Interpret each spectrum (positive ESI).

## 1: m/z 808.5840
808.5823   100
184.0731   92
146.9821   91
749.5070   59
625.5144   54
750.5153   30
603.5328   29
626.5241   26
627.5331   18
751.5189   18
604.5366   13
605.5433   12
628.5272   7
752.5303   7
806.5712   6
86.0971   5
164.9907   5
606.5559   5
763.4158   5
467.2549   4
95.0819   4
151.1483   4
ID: Ion formula probably C46H83NO8P+. Another ion of the same compound would help confirm this. RT = 604 s

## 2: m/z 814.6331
184.0735   100 = C5H15NO4P+
811.6045   14
631.5668   13 = C41H75O4+
146.9824   12
628.5346   9
752.5265   8
814.6285   7 = C46H89NO8P+ (precursor)
629.5471   7
812.6094   7
185.0753   6
632.5647   5
606.5499   3
627.5314   3
124.9990   3
ID: The ion is C46H89NO8P+. Class: Glycerophospholipids. This scan alone may not settle the call. Estimated probability 0.96. RT = 564 s

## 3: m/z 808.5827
146.9814   100 = C2H5NaO4P+
808.5861   54 = C44H84NNaO8P+ (precursor)
184.0732   50
625.5211   36 = C41H69O4+
749.5085   29 = C41H75NaO8P+
627.5333   28 = C39H72NaO4+
751.5198   24
603.5364   23 = C39H71O4+
605.5538   19 = C42H71NO+•
626.5205   17
750.5101   16
86.0966   11 = C5H12N+
604.5410   10
806.5552   9
747.4914   9
752.5251   9
628.5479   7
467.2547   5 = C23H41NaO6P+
124.9994   5
606.5576   4
267.2686   4 = C18H35O+
465.2351   4
ID: Probably PC 36:2, C44H84NO8P, as [M+Na]+. Another ion of the same compound would help confirm this. Estimated probability 0.87. RT = 538 s

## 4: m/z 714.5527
262.2534   100 = C18H32N+
263.2562   19
516.4767   19 = C34H62NO2+
534.4875   14 = C34H64NO3+
280.2639   12 = C18H34NO+
250.2534   10 = C17H32N+
308.2960   9 = C20H38NO+
517.4810   7
535.4900   7
272.2581   6 = C16H34NO2+
696.5422   6 = C40H74NO8+
504.4782   6 = C33H62NO2+
518.4891   5
233.2250   5
575.5015   5
245.2250   4
697.5431   4
ID: Tentatively the lipid HexCer 34:2;O3 (C40H75NO9, [M+H]+). Estimated probability 0.53. RT = 598 s

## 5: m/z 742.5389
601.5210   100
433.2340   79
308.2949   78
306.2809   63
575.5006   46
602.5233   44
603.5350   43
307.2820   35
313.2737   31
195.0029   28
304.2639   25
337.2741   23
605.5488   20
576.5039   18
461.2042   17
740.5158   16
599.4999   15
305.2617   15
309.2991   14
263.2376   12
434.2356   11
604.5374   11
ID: The ion is C41H77NO8P+. RT = 573 s

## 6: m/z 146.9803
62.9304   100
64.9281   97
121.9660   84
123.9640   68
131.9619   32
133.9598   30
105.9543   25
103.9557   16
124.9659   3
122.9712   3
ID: Reads as inorganic or metal-containing ion. Estimated probability 0.80. RT = 577 s

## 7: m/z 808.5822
146.9819   100 = C2H5NaO4P+
808.5814   70 = C44H84NNaO8P+ (precursor)
184.0733   58
625.5160   49
749.5109   36 = C41H75NaO8P+
750.5076   24 = C40H74NNaO8P+
603.5335   20
627.5290   20
626.5207   19
751.5179   16
86.0973   12 = C5H12N+
605.5502   11
604.5419   9
628.5350   8
752.5220   7
806.5690   6
606.5519   5
623.5004   5
164.9927   4 = C2H7NaO5P+
265.2549   4
622.4910   4
601.5117   3
ID: Ion formula probably C44H84NNaO8P+. This scan alone may not settle the call. Estimated probability 0.89. RT = 571 s

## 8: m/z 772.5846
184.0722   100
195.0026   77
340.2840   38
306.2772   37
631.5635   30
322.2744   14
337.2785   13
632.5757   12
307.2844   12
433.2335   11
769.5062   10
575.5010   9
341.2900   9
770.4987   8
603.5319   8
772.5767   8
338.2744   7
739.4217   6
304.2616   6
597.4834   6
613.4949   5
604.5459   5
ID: Ion formula probably C43H83NO8P+. RT = 529 s

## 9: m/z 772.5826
184.0732   100 = C5H15NO4P+
195.0031   70
306.2802   67 = C20H36NO+
340.2845   34 = C20H38NO3+
631.5652   30 = C41H75O4+
632.5654   22
322.2754   14 = C20H36NO2+
601.5236   11 = C42H67NO+•
337.2741   11 = C21H37O3+
307.2836   10
770.4958   9
341.2936   9
198.1507   9
575.5012   9
433.2428   8
769.4889   7
95.0870   6
598.4930   6
109.1008   6 = C8H13+
185.0758   5
457.2214   5
86.0984   5
ID: Ion formula probably C43H83NO8P+. This scan alone may not settle the call. Estimated probability 0.84. RT = 532 s

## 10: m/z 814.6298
184.0731   100 = C5H15NO4P+
631.5642   16
146.9811   12
811.6017   12
812.6139   12
185.0771   7
752.5257   7
629.5448   6
628.5356   6
632.5634   6 = C40H74NO4+
814.6354   5 = C46H89NO8P+ (precursor)
606.5565   4
125.0003   3
605.5395   3
ID: Likely formula C46H88NO8P ([M+H]+, ion C46H89NO8P+). Class: Glycerophospholipids. This scan alone may not settle the call. Estimated probability 0.89. RT = 568 s

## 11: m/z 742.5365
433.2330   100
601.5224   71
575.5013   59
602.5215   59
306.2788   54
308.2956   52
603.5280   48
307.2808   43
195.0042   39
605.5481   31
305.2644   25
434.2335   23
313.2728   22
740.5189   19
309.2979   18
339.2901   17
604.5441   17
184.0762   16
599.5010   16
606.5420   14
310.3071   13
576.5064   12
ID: Ion formula probably C39H78NNaO8P+. RT = 569 s

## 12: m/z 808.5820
146.9819   100 = C2H5NaO4P+
808.5807   80 = C44H84NNaO8P+ (precursor)
184.0733   59
625.5167   43
749.5065   40
603.5356   22 = C39H71O4+
627.5314   22 = C39H72NaO4+
751.5226   19
626.5191   19
750.5120   16
605.5463   14
86.0966   12 = C5H12N+
604.5400   11
628.5397   8 = C35H76NNaO4P+
164.9902   6
752.5324   5
806.5615   5
265.2520   5 = C18H33O+
606.5502   4
623.4972   4
624.5094   4
185.0772   4
ID: Ion formula probably C44H84NNaO8P+. This scan alone may not settle the call. Estimated probability 0.52. RT = 567 s

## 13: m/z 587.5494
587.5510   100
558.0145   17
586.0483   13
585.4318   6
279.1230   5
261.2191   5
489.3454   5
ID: The ion is C36H72N2NaO2+. Another ion of the same compound would help confirm this. RT = 564 s

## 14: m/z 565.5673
310.3108   100 = C20H40NO+
282.2802   95 = C18H36NO+
327.3363   28 = C20H43N2O+
283.2834   23
299.3059   23 = C18H39N2O+
311.3143   22
281.2954   20 = C18H37N2+
309.3262   15 = C20H41N2+
565.5669   8 = C36H73N2O2+ (precursor)
328.3411   7
300.3097   6
284.2876   4
ID: [M+H]+ of C36H72N2O2; a weak lead is N-[2-(hexadecanoylamino)ethyl]octadecanamide, CCCCCCCCCCCCCCCCCC(=O)NCCNC(=O)CCCCCCCCCCCCCCC or something close to it. Estimated probability 0.52. RT = 581 s.
Structure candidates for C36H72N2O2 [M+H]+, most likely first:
N-[2-(hexadecanoylamino)ethyl]octadecanamide, CCCCCCCCCCCCCCCCCC(=O)NCCNC(=O)CCCCCCCCCCCCCCC: 0.49
none of these: 0.51

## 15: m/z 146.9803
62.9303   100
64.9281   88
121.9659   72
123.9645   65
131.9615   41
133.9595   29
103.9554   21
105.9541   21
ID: Reads as inorganic or metal-containing ion. Estimated probability 0.80. RT = 608 s

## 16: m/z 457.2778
457.2768   100 = C22H42NaO8+ (precursor)
123.0411   10 = C5H8NaO2+
251.0864   5
181.0843   4 = C8H14NaO3+
163.0726   4 = C8H12NaO2+
195.1032   4
137.0583   3 = C6H10NaO2+
455.3476   3
ID: Ion formula probably C22H42NaO8+. Estimated probability 0.50. RT = 622 s

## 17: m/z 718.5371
308.2944   100 = C20H38NO+
621.4850   39 = C34H70O7P+
575.5042   38 = C37H67O4+
306.2809   27
599.5041   22
309.2961   21
622.4870   19
313.2757   13
576.5046   10
282.2785   9 = C18H36NO+
623.4968   9
120.9649   8
307.2826   8
600.5011   7 = C38H66NO4+
109.0997   7
263.2383   6
577.5140   5
457.2342   5
81.0691   4 = C6H9+
601.5124   4
619.4827   4
239.2391   4
ID: Probably PE 34:1, C39H76NO8P, as [M+H]+. This scan alone may not settle the call. Estimated probability 0.83. RT = 596 s

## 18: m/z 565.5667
310.3103   100 = C20H40NO+
282.2802   99 = C18H36NO+
327.3367   34 = C20H43N2O+
311.3130   27
299.3074   26
281.2984   21
283.2823   16
309.3273   15 = C20H41N2+
300.3050   10
109.1012   7 = C8H13+
312.3148   6
467.3708   5
328.3404   4
478.3307   4
181.0842   4
563.3729   4
284.2878   4
137.0576   4
ID: [M+H]+ of C36H72N2O2; a weak lead is N-[2-(hexadecanoylamino)ethyl]octadecanamide, CCCCCCCCCCCCCCCCCC(=O)NCCNC(=O)CCCCCCCCCCCCCCC or something close to it. Estimated probability 0.52. RT = 572 s.
Structure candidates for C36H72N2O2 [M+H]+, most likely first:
N-[2-(hexadecanoylamino)ethyl]octadecanamide, CCCCCCCCCCCCCCCCCC(=O)NCCNC(=O)CCCCCCCCCCCCCCC: 0.49
none of these: 0.51

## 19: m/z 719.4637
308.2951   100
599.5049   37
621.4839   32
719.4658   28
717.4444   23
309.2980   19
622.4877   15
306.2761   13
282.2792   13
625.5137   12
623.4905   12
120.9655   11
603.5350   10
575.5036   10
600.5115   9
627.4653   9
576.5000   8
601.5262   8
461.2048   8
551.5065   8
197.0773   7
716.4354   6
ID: Ion formula probably C39H69NaO8P+. Some main peaks are unassigned, so the spectrum may be mixed. RT = 626 s

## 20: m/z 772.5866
184.0736   100 = C5H15NO4P+
195.0015   91
306.2801   46 = C20H36NO+
631.5655   45 = C41H75O4+
632.5684   20
340.2854   17 = C20H38NO3+
433.2368   15 = C21H38O7P+
769.5012   15
575.5071   13 = C40H65NO+•
307.2844   12
238.1810   10 = C14H24NO2+
772.5787   10 = C43H83NO8P+ (precursor)
601.5122   9
770.5016   9
338.2708   8
196.0110   8
322.2725   8
337.2700   7
576.5184   6
459.2479   6
313.2770   6
339.2977   6
ID: Ion formula probably C43H83NO8P+. Estimated probability 0.87. RT = 534 s

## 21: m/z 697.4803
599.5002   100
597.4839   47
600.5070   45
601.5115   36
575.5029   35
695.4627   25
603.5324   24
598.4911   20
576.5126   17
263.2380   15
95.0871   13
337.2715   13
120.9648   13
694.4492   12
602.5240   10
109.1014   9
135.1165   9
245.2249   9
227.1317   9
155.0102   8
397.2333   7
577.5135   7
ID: The ion is C39H70O8P+. This scan alone may not settle the call. RT = 602 s

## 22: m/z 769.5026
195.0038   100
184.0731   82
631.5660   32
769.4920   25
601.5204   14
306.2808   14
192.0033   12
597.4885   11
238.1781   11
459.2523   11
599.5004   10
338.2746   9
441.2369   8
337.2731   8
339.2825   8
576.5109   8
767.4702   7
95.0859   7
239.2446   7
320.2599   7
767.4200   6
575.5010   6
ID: By mass alone: 95.0859 C7H11+. RT = 537 s

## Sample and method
Source given for the study: food metagenome
Mass spectrometer: maXis
Preparation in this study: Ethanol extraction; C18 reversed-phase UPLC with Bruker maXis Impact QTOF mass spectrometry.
Sample: method: C18 RP-UPLC, Bruker maXis Impact QTOF; extract: ethanol; material: food
Project: ONR - Human Diet - QTOF
Accession: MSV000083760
